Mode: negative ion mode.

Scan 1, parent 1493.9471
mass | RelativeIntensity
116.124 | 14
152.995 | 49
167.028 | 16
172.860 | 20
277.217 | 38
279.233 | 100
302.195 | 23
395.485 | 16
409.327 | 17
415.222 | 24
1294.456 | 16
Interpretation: Ion formula probably C85H139O17P2-. Observed at 772 s.

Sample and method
Species: Mus musculus
Acquired on: Thermo Q Exactive HF-X Orbitrap
Preparation in this study: Flash-frozen liver crushed, extracted with water/methanol/MTBE with EquiSplash internal standard, reconstituted in IPA; RP C18 BEH LC, positive/negative switching, top 5 DDA on Q Exactive.
Run details: method: reversed phase C18 lipidomics, positive/negative switching; strain: C57BL/6J; extract: water/methanol/MTBE liquid-liquid partition; material: liver; genotype: wild type
Study: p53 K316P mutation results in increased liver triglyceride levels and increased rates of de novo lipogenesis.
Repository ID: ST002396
